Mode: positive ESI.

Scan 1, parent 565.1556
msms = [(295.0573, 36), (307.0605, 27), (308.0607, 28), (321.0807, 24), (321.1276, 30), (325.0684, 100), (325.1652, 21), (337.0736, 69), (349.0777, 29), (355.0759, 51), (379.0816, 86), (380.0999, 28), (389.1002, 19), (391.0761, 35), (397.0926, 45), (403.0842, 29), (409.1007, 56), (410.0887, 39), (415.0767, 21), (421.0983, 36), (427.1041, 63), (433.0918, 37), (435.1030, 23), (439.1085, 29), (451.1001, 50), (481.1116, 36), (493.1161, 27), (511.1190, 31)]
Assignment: Ion formula C26H29O14+; adduct and structure open. Retention 3.0 min.

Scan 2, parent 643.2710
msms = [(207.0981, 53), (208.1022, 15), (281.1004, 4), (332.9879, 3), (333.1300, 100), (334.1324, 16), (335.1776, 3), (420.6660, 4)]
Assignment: Tentative composition C32H44NaO12+. Confidence 0.89. Retention 3.5 min.
Assigned peaks: 333.1300 C16H22NaO6+; 207.0981 C10H16NaO3+

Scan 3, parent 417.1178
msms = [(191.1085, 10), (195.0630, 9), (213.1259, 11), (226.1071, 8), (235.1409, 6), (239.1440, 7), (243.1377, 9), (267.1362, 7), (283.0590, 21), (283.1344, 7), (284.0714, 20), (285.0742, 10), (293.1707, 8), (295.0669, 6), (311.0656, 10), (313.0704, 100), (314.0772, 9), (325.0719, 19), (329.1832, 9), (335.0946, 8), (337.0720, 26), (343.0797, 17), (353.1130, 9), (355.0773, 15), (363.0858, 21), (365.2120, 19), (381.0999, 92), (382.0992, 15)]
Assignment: Ion C21H21O9+, likely [M+H]+ of C21H20O9; structure open. Class: Flavonoids. Confidence 0.79. Retention 3.9 min.
Assigned peaks: 363.0858 C21H15O6+; 343.0797 C18H15O7+; 337.0720 C19H13O6+; 325.0719 C18H13O6+; 313.0704 C17H13O6+; 285.0742 C16H13O5+; 283.0590 C16H11O5+; 239.1440 C17H19O+

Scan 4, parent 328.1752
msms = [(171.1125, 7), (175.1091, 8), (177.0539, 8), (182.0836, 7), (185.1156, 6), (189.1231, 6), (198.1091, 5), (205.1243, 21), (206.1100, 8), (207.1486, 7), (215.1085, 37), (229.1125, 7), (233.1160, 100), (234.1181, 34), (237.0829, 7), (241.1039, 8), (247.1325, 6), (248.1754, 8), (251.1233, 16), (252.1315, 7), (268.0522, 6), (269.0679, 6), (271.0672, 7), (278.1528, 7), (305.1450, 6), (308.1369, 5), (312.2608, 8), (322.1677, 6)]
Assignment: Tentative composition C16H26NO6+. Retention 3.4 min.

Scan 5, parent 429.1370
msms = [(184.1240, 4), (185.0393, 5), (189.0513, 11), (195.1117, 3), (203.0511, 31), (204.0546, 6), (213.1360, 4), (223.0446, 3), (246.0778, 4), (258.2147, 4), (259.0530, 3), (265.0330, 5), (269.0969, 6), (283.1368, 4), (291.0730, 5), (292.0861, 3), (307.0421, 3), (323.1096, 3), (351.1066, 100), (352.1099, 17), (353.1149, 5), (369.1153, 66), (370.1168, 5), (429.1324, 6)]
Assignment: Ion formula C17H26NaO11+; adduct and structure open. This scan alone may not settle the call. Confidence 0.96. Retention 2.6 min.
Assigned peaks: 429.1324 precursor; 369.1153 C15H22NaO9+; 351.1066 C17H19O8+; 189.0513 C9H10NaO3+

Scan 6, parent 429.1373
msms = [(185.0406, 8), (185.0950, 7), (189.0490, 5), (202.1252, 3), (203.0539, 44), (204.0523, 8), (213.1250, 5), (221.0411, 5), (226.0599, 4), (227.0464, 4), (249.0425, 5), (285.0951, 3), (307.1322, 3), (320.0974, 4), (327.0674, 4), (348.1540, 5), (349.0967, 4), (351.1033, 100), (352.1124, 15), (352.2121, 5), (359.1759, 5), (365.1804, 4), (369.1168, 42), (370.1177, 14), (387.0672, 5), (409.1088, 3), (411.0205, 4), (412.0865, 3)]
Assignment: Tentatively 8-O-acetylharpagide, CC(=O)OC1(C)CC(O)C2(O)C=COC(OC3OC(CO)C(O)C(O)C3O)C12 or a related isomer (C17H26O11, [M+Na]+). Class: Prenol lipids. Confidence 0.67. Retention 2.6 min.
Assigned peaks: 352.1124 C15H21NaO8+•; 351.1033 C15H20NaO8+; 327.0674 C12H16NaO9+; 221.0411 C9H10NaO5+; 213.1250 C13H18NaO+; 203.0539 C8H11O6+; 185.0950 C13H13O+
Chance of each structure for C17H26O11 [M+Na]+: 8-O-acetylharpagide, CC(=O)OC1(C)CC(O)C2(O)C=COC(OC3OC(CO)C(O)C(O)C3O)C12: 35%; none of these: 65%

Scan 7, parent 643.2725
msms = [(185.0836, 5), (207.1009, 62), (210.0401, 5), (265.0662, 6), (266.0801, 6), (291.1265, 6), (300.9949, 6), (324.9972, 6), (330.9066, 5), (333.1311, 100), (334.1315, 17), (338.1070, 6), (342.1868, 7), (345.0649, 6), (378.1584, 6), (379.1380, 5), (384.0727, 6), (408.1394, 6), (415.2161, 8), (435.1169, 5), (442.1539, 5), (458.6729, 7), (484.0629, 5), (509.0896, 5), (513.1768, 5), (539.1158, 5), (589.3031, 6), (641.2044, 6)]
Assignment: Tentative composition C32H44NaO12+. Confidence 0.81. Retention 3.5 min.
Assigned peaks: 415.2161 C17H35O11+; 379.1380 C19H23O8+; 333.1311 C16H22NaO6+; 207.1009 C12H15O3+

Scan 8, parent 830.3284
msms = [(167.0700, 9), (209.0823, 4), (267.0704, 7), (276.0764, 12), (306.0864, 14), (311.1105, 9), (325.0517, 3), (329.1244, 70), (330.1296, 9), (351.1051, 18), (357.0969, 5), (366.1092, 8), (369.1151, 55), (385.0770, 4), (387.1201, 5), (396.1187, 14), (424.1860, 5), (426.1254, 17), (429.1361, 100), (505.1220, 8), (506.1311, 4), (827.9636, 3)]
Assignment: Tentatively 8-O-acetylharpagide, CC(=O)OC1(C)CC(O)C2(O)C=COC(OC3OC(CO)C(O)C(O)C3O)C12 or a related isomer (C17H26O11, [2M+NH4]+). Class: Prenol lipids. Another ion of the same compound would help confirm this. Confidence 0.63. Retention 2.7 min.
Assigned peaks: 505.1220 C13H29O20+; 429.1361 C29H19NO3+•; 396.1187 C22H20O7+•; 369.1151 C27H15NO+•; 357.0969 C19H17O7+; 329.1244 C18H19NO5+•; 267.0704 C9H15O9+; 167.0700 C9H11O3+

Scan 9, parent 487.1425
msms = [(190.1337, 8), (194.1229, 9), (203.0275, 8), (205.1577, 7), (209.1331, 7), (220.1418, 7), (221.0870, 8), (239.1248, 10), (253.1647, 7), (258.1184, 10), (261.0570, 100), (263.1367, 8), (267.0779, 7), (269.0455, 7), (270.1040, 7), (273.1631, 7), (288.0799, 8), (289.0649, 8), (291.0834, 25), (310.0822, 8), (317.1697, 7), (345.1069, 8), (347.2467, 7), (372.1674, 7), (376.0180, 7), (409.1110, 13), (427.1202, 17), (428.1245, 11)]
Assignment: Ion C19H28NaO13+, likely [M+Na]+ of C19H28O13; structure open. This scan alone may not settle the call. Confidence 0.74. Retention 3.5 min.
Assigned peaks: 427.1202 C17H24NaO11+; 291.0834 C13H16NaO6+; 261.0570 C8H14NaO8+; 253.1647 C11H25O6+; 239.1248 C11H20NaO4+; 209.1331 C16H17+; 205.1577 C14H21O+

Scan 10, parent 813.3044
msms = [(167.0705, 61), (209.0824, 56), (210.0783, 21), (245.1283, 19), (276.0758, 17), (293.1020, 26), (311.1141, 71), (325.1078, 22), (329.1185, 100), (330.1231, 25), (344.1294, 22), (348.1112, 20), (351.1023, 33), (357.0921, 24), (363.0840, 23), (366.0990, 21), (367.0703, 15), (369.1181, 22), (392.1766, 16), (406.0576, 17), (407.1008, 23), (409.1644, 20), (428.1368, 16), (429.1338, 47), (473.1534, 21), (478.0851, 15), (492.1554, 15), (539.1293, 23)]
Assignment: Tentative composition C34H53O22+. Another ion of the same compound would help confirm this. Confidence 0.69. Retention 2.7 min.
Assigned peaks: 429.1338 C26H21O6+; 409.1644 C24H25O6+; 407.1008 C12H23O15+; 392.1766 C28H24O2+•; 369.1181 C17H21O9+; 367.0703 C9H19O15+; 351.1023 C24H15O3+; 329.1185 C22H17O3+; 325.1078 C19H17O5+; 293.1020 C15H17O6+; 167.0705 C9H11O3+

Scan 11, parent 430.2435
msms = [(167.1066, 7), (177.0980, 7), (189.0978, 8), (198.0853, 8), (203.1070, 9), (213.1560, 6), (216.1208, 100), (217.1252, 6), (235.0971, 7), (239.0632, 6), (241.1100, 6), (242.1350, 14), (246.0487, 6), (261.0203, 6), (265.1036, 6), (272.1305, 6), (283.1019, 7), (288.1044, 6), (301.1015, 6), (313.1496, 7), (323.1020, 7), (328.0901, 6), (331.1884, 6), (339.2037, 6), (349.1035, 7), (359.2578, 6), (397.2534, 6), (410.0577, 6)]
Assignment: Tentative composition C21H36NO8+. This scan alone may not settle the call. Much of the strong signal is not assigned to this ion. Retention 3.3 min.

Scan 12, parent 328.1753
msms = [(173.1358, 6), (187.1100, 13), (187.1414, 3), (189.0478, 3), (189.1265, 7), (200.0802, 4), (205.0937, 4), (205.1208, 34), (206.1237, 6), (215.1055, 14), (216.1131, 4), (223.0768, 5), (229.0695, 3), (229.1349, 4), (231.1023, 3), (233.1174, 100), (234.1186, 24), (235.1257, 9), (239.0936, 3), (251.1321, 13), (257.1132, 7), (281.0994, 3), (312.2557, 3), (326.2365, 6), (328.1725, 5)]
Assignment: Ion C16H26NO6+, likely [M+NH4]+ of C16H22O6; structure open. Confidence 0.80. Retention 3.4 min.
Assigned peaks: 328.1725 precursor; 233.1174 C14H17O3+; 215.1055 C14H15O2+; 189.1265 C13H17O+

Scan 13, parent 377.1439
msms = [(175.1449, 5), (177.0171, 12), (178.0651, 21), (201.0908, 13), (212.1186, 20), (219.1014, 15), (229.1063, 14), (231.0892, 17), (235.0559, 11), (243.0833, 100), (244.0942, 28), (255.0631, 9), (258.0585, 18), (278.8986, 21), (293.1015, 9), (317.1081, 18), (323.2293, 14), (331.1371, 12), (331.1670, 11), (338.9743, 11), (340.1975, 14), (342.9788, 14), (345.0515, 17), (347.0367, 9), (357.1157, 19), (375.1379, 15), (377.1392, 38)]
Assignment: Ion formula C17H21N4O6+; adduct and structure open. This scan alone may not settle the call. Retention 2.8 min.

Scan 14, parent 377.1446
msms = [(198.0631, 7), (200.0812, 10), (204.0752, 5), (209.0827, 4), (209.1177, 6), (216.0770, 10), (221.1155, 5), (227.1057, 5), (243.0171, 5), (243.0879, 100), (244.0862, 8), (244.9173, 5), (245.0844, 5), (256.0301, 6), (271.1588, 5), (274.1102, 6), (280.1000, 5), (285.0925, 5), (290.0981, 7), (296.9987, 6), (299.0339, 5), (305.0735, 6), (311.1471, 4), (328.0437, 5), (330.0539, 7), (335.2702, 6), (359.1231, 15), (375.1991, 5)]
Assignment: Tentatively Riboflavin, Cc1cc2nc3c(=O)[nH]c(=O)nc-3n(CC(O)C(O)C(O)CO)c2cc1C (C17H20N4O6, [M+H]+). Class: Pteridines and derivatives. Confidence 0.56. Retention 2.8 min.
Assigned peaks: 244.0862 C16H10N3+; 243.0879 C12H11N4O2+; 227.1057 C15H15O2+; 216.0770 C11H10N3O2+; 209.1177 C12H17O3+; 209.0827 C12H9N4+; 200.0812 C11H10N3O+
Chance of each structure for C17H20N4O6 [M+H]+: Riboflavin, Cc1cc2nc3c(=O)[nH]c(=O)nc-3n(CC(O)C(O)C(O)CO)c2cc1C: 56%; Cc1ccc2c(nc3c(=O)[nH]c(=O)nc-3n2CC(O)C(O)C(O)CO)c1C: 6%; Cc1cc2nc3c(=O)n(O)c(=O)nc-3n(CC(O)C(O)CCO)c2cc1C (in silico): 4%; none of these: 34%

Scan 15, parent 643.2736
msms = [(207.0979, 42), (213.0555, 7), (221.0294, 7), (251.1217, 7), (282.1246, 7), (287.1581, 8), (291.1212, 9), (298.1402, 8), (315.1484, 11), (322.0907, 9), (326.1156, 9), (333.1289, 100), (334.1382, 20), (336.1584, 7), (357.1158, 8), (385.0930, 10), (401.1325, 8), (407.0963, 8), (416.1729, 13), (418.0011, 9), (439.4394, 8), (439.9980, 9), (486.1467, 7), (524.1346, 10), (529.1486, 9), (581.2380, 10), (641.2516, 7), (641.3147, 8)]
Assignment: Tentative composition C32H44NaO12+. This scan alone may not settle the call. Confidence 0.79. Retention 3.4 min.
Assigned peaks: 385.0930 C20H17O8+; 357.1158 C14H22NaO9+; 334.1382 C16H23NaO6+•; 333.1289 C16H22NaO6+; 221.0294 C7H9O8+; 213.0555 C13H9O3+

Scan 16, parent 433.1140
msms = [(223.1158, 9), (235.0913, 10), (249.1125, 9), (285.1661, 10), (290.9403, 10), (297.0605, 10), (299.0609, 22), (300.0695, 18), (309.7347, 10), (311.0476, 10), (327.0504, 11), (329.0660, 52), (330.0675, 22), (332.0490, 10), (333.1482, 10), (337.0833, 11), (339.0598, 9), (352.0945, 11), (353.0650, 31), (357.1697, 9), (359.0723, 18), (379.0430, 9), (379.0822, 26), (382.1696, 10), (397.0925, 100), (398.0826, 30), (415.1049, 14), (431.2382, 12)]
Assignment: Tentative composition C21H21O10+. Confidence 0.80. Retention 3.9 min.
Assigned peaks: 397.0925 C21H17O8+; 379.0822 C21H15O7+; 353.0650 C19H13O7+; 352.0945 C20H16O6+•; 329.0660 C17H13O7+; 327.0504 C17H11O7+; 297.0605 C13H13O8+; 249.1125 C14H17O4+

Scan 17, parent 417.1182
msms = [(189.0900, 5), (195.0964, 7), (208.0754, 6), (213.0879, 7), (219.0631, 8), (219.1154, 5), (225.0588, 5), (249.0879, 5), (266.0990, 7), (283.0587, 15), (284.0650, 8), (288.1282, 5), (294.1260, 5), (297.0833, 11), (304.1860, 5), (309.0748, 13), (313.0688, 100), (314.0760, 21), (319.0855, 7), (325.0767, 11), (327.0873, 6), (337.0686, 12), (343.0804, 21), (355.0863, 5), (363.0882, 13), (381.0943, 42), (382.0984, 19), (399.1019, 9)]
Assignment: Ion C21H21O9+, likely [M+H]+ of C21H20O9; structure open. Retention 3.7 min.

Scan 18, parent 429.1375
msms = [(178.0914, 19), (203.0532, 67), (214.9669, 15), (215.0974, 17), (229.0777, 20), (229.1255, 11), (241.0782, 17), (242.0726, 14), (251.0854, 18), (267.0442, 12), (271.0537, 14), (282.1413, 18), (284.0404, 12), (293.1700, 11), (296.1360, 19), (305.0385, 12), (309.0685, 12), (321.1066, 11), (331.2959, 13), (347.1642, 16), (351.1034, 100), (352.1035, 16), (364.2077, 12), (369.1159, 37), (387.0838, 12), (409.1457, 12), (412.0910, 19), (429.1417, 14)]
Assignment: Tentative composition C17H26NaO11+. Retention 2.5 min.

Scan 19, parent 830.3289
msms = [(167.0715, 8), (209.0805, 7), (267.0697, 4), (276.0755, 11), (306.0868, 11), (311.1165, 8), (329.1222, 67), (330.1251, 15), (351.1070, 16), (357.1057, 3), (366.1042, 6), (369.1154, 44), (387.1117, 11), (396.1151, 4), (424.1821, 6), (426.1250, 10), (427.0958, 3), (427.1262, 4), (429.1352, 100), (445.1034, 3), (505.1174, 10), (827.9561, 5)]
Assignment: Tentatively 8-O-acetylharpagide, CC(=O)OC1(C)CC(O)C2(O)C=COC(OC3OC(CO)C(O)C(O)C3O)C12 or a related isomer (C17H26O11, [2M+NH4]+). Class: Prenol lipids. Another ion of the same compound would help confirm this. Confidence 0.62. Retention 2.7 min.
Assigned peaks: 505.1174 C20H25O15+; 429.1352 C29H19NO3+•; 426.1250 C15H24NO13+; 424.1821 C17H30NO11+; 396.1151 C14H22NO12+; 387.1117 C13H23O13+; 369.1154 C27H15NO+•; 366.1042 C13H20NO11+; 351.1070 C17H19O8+; 329.1222 C15H21O8+; 209.0805 C11H13O4+

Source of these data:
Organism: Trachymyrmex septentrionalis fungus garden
MS platform: maXis
Study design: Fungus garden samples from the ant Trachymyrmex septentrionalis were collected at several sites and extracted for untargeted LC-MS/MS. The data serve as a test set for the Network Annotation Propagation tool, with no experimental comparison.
Material: fungus garden
Extract: dichloromethane/methanol
Method: C18 reversed phase, ESI, maXis Q-TOF
Data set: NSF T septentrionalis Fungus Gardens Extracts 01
